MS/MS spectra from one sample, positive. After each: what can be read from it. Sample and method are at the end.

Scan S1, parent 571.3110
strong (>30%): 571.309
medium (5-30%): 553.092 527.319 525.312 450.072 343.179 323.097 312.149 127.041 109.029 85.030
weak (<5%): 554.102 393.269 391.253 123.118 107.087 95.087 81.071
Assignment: Small ions: 109.029 C6H5O2+. It comes off at 207 s.

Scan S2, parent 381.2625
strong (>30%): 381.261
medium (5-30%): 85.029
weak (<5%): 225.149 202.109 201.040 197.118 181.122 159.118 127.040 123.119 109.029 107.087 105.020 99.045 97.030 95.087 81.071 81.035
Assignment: Small ions: 109.029 C6H5O2+, 85.029 C4H5O2+. It comes off at 207 s.

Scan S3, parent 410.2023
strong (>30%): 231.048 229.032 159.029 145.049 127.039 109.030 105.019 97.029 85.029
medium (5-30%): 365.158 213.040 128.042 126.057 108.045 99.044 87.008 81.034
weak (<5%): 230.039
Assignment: Likely formula C17H28O10 ([M+NH4]+, ion C17H32NO10+). It comes off at 210 s.
Peak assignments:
213.040 = C9H9O6+
159.029 = C6H7O5+
145.049 = C6H9O4+
127.039 = C6H7O3+
105.019 = C3H5O4+
99.044 = C5H7O2+
97.029 = C5H5O2+
87.008 = C3H3O3+
85.029 = C4H5O2+
81.034 = C5H5O+
Candidates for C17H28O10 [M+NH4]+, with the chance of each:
CCCCCCCC(=O)OC1OC(COC(=O)CC(=O)O)C(O)C(O)C1O (in silico) (0.19)
none of these (0.81)

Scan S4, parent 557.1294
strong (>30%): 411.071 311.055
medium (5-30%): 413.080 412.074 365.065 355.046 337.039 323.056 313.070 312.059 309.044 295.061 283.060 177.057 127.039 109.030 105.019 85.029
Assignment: Mass differences fit C6H10O4 to 411.071. Small ions: 105.019 C3H5O4+, 85.029 C4H5O2+. It comes off at 213 s.

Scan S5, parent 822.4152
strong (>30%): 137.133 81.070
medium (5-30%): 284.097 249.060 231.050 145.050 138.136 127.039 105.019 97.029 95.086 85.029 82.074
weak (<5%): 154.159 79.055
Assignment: Likely formula C38H60O18 ([M+NH4]+, ion C38H64NO18+). It comes off at 218 s.
Peak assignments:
284.097 = C9H18NO9+
249.060 = C9H13O8+
231.050 = C9H11O7+
145.050 = C6H9O4+
137.133 = C10H17+
127.039 = C6H7O3+
105.019 = C3H5O4+
97.029 = C5H5O2+
95.086 = C7H11+
85.029 = C4H5O2+
81.070 = C6H9+
79.055 = C6H7+

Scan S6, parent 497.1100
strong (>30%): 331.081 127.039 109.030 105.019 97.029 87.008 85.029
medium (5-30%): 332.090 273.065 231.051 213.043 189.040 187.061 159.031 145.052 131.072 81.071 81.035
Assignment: Small ions: 105.019 C3H5O4+, 97.029 C5H5O2+, 87.008 C3H3O3+, 85.029 C4H5O2+. It comes off at 220 s.

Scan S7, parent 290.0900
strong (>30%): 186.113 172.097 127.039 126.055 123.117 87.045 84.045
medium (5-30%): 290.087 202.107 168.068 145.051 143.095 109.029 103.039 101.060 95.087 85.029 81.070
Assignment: Small ions: 145.051 C7H5N4+, 109.029 C6H5O2+, 103.039 C4H7O3+, 101.060 C5H9O2+, 87.045 C4H7O2+, 85.029 C4H5O2+, 84.045 C4H6NO+, 81.070 C6H9+. Tentative formulas, best first: C10H17N3O5P+, score 0.15. It comes off at 220 s.

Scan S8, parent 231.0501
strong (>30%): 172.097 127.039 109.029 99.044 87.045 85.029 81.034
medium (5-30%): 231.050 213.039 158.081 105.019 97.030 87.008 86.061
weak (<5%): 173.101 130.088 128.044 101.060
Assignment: Tentative composition C9H11O7+. It comes off at 222 s.
Peak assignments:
231.050 = C9H11O7+ (precursor)
213.039 = C9H9O6+ loss of H2O
127.039 = C6H7O3+
109.029 = C6H5O2+
105.019 = C3H5O4+
99.044 = C5H7O2+
87.045 = C4H7O2+
87.008 = C3H3O3+
85.029 = C4H5O2+
81.034 = C5H5O+
Candidates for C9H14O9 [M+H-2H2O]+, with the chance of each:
O=C(O)CC(=O)OCC1OC(O)C(O)C(O)C1O (0.27)
none of these (0.73)

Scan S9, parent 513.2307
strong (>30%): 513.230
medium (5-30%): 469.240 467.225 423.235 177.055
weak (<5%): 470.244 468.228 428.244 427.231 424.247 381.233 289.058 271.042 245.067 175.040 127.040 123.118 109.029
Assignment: Tentative composition C23H38NaO11+. It comes off at 222 s.
Peak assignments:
513.230 = C23H38NaO11+ (precursor)
469.240 = C22H38NaO9+ loss of CO2
467.225 = C22H36NaO9+ loss of CH2O2
427.231 = C20H36NaO8+ loss of C3H2O3
423.235 = C21H36NaO7+ loss of C2H2O4
271.042 = C9H12NaO8+
245.067 = C10H13O7+
177.055 = C10H9O3+
109.029 = C6H5O2+

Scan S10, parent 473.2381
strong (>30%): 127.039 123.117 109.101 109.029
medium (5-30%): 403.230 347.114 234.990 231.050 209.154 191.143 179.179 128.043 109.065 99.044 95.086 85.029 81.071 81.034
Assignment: Small ions: 123.117 C9H15+, 109.101 C8H13+, 109.065 C7H9O+, 109.029 C6H5O2+, 99.044 C5H7O2+, 95.086 C7H11+, 85.029 C4H5O2+, 81.071 C6H9+, 81.034 C5H5O+. It comes off at 222 s.

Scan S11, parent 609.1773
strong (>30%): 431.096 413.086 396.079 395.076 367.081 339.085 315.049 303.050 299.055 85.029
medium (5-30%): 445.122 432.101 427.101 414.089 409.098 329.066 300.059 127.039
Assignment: Likely formula C28H32O15 ([M+H]+, ion C28H33O15+). It comes off at 222 s.
Peak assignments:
445.122 = C15H25O15+
431.096 = C21H19O10+
427.101 = C22H19O9+
413.086 = C21H17O9+
409.098 = C15H21O13+
367.081 = C20H15O7+
339.085 = C19H15O6+
329.066 = C17H13O7+
315.049 = C16H11O7+
303.050 = C15H11O7+
299.055 = C16H11O6+
127.039 = C6H7O3+
85.029 = C4H5O2+

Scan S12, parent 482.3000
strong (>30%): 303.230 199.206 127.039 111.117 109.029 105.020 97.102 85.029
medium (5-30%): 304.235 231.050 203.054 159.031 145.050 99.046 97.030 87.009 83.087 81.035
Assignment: Small ions: 111.117 C8H15+, 109.029 C6H5O2+, 97.102 C7H13+, 85.029 C4H5O2+. It comes off at 226 s.

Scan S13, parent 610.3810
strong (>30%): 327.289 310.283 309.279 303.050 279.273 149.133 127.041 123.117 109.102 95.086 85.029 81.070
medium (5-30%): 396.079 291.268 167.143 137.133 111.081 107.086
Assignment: Small ions: 149.133 C11H17+, 137.133 C10H17+, 123.117 C9H15+, 111.081 C7H11O+, 109.102 C8H13+, 107.086 C8H11+, 95.086 C7H11+, 85.029 C4H5O2+, 81.070 C6H9+. It comes off at 227 s.

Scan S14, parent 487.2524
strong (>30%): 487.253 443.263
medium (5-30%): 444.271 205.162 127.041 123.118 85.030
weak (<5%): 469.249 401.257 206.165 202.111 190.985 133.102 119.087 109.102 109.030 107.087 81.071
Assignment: Tentative composition C24H39O10+. This ion alone may not settle the call. It comes off at 230 s.

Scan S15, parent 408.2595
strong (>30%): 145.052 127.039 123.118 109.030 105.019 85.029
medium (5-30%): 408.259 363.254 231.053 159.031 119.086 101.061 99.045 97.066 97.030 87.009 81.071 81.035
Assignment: Tentative composition C19H38NO8+. It comes off at 232 s.
Peak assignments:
408.259 = C19H38NO8+ (precursor)
127.039 = C6H7O3+
119.086 = C9H11+
105.019 = C3H5O4+
87.009 = C3H3O3+
85.029 = C4H5O2+
81.071 = C6H9+

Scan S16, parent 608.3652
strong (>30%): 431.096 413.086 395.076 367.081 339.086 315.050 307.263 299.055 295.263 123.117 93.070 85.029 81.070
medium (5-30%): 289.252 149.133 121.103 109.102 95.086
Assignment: Small ions: 149.133 C11H17+, 123.117 C9H15+, 109.102 C8H13+, 95.086 C7H11+, 93.070 C7H9+, 85.029 C4H5O2+, 81.070 C6H9+. It comes off at 232 s.

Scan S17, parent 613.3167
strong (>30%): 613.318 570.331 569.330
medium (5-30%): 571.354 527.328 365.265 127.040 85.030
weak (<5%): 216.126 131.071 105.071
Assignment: Mass differences fit CO2 to 569.330. Small ions: 127.040 C6H7O3+. It comes off at 233 s.

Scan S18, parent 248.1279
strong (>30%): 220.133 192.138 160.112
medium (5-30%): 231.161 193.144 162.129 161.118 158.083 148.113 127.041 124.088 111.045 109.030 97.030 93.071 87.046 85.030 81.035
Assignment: Mass differences fit CO to 220.133. Tentative formulas, best first: C14H18NO3+, score 0.77. If right, neutral C14H17NO3, [M+H]+. Under C14H18NO3+: assigned ions: 220.133 C13H18NO2+, 192.138 C12H18NO+, 162.129 C11H16N+, 160.112 C11H14N+, 81.035 C5H5O+. It comes off at 239 s.

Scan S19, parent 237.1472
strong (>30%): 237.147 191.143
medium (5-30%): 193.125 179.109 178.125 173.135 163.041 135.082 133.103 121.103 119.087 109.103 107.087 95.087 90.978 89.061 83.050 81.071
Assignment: Mass differences fit CH2O2 to 191.143. Small ions: 81.071 C6H9+. It comes off at 248 s.

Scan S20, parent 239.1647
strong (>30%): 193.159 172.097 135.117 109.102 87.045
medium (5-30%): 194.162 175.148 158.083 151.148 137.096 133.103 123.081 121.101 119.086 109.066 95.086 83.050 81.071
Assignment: Tentative composition C14H23O3+. It comes off at 254 s.
Peak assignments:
193.159 = C13H21O+ loss of CH2O2
175.148 = C13H19+ loss of CH2O2 + H2O
151.148 = C11H19+ loss of C3H4O3
137.096 = C9H13O+
135.117 = C10H15+
123.081 = C8H11O+
121.101 = C9H13+
119.086 = C9H11+
109.102 = C8H13+
95.086 = C7H11+
87.045 = C4H7O2+
83.050 = C5H7O+

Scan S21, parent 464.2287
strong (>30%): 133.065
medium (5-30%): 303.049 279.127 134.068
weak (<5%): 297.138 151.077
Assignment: Tentative composition C24H34NO8+. This ion alone may not settle the call. It comes off at 255 s.
Peak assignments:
133.065 = C9H9O+

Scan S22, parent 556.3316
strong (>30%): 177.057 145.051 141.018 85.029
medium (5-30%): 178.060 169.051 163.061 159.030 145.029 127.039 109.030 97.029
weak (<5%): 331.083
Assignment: Tentative composition C25H50NO12+. It comes off at 256 s.
Peak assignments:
177.057 = C13H7N+•
163.061 = C6H11O5+
145.029 = C9H5O2+
141.018 = C6H5O4+
127.039 = C6H7O3+
97.029 = C5H5O2+
85.029 = C4H5O2+

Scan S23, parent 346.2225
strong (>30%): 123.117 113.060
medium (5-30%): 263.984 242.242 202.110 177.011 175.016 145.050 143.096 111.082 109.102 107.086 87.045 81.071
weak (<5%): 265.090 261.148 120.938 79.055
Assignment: Tentative composition C17H32NO6+. It comes off at 259 s.
Peak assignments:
261.148 = C16H21O3+ loss of CH11NO3
145.050 = C6H9O4+
123.117 = C9H15+
113.060 = C6H9O2+
111.082 = C7H11O+
109.102 = C8H13+
107.086 = C8H11+
79.055 = C6H7+

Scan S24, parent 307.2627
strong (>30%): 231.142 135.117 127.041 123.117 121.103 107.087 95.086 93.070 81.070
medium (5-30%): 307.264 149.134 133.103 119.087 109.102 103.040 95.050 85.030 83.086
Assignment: Small ions: 135.117 C10H15+, 123.117 C9H15+, 107.087 C8H11+, 95.086 C7H11+, 95.050 C6H7O+, 93.070 C7H9+, 83.086 C6H11+, 81.070 C6H9+. It comes off at 260 s.

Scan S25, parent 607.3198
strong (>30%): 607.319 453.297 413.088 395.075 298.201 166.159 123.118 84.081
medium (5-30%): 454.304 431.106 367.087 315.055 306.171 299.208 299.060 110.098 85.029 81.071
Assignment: Small ions: 166.159 C11H20N+, 84.081 C5H10N+. It comes off at 261 s.

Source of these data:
Organism or sample type: Zea mays
Instrument: Q-Exactive
Health: healthy
Method: Q-Exactive LC-MS/MS
Data set: 3D-Maize I
Tags: Maize, Metabolomics, LC-MS/MS
